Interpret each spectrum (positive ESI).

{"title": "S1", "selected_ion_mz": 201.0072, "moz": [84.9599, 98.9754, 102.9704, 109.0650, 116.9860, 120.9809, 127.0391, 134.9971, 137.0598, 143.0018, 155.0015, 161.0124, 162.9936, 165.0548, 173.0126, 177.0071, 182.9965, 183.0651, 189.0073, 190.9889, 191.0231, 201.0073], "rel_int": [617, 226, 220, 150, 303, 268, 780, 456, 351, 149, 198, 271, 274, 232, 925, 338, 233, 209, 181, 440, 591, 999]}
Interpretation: Neutral losses: H2O to 182.9965, CO to 173.0126, CH2O2 to 155.0015. Formula: undetermined. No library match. RT 1.0 min.

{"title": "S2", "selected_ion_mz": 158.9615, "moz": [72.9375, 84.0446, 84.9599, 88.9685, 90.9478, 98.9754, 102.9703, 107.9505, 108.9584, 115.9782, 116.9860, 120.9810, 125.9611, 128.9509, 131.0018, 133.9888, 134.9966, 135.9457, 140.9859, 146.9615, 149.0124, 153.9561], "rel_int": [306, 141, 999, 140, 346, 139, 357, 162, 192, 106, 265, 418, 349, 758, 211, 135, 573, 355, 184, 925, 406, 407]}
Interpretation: Likely inorganic or metal-containing ion. Confidence 0.65. RT 1.0 min.

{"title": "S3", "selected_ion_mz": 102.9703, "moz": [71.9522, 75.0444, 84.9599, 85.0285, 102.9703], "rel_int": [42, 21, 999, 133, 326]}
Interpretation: Likely inorganic or metal-containing ion. Confidence 0.65. RT 1.0 min.

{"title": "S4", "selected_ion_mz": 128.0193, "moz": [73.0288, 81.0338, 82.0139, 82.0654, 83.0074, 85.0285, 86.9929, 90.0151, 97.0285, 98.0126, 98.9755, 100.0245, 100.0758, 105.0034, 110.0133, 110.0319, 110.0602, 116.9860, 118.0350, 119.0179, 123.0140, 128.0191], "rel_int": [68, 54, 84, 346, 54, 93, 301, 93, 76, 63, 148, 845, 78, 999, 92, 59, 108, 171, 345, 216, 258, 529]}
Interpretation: Reads as magnesium adduct ion (MgC3H6NO3+). Confidence 0.68. RT 1.1 min.

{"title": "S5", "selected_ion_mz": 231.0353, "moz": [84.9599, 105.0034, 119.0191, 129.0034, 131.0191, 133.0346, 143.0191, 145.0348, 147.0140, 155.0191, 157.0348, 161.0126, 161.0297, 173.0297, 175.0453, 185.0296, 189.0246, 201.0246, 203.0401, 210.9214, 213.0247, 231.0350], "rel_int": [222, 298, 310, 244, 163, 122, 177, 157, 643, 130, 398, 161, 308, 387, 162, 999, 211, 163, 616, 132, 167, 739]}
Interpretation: Neutral losses: CO to 203.0401, C2H2O to 189.0246, CH2O2 to 185.0296, C2H2O3 to 157.0348. Formula: undetermined. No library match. RT 1.0 min.

{"title": "S6", "selected_ion_mz": 117.0547, "charge_state": "1+", "moz": [71.0132, 71.0495, 71.9297, 72.0812, 72.9375, 73.0288, 74.9756, 75.9358, 76.9333, 81.0338, 83.0074, 90.9478, 93.9462, 94.9438, 97.0077, 98.9755, 99.0442, 100.0244, 108.9584, 111.9566, 115.0543, 117.0548], "rel_int": [40, 999, 30, 48, 56, 287, 22, 30, 30, 140, 29, 70, 38, 41, 39, 143, 802, 81, 29, 54, 79, 416], "label": ["", "C4H7O+ (CH2O2 lost)", "", "", "", "C3H5O2+ (C2H4O lost)", "", "", "", "C5H5O+ (2 H2O lost)", "", "", "", "", "", "", "C5H7O2+ (H2O lost)", "", "", "", "", "C5H9O3+ precursor"]}
Interpretation: C5H9O3+; most likely C5H8O3 as [M+H]+. No structure assigned. Confidence 0.72. RT 1.1 min.

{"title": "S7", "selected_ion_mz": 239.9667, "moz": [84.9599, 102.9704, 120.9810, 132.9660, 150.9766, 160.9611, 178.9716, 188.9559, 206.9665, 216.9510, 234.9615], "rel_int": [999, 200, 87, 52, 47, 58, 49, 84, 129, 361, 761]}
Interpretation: Likely inorganic or metal-containing ion. Confidence 0.80. RT 1.0 min.

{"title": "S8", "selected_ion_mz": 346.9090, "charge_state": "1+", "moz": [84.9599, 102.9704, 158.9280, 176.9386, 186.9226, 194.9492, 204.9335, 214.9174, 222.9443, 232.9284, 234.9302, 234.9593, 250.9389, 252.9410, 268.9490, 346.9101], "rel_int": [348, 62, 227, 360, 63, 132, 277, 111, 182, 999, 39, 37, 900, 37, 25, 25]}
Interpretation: Likely inorganic or metal-containing ion. Confidence 0.80. RT 1.0 min.

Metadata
Sample origin: Solanum lycopersicum
Acquired on: Q Exactive
Study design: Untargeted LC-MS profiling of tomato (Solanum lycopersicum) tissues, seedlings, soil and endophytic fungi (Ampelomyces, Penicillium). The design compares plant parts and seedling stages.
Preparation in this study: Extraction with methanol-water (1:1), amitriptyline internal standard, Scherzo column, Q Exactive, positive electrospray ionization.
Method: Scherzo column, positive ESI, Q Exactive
Material: Surface
Extract: moist swab (50% ethanol)
Study: Tomato Endophyte Positive Mode
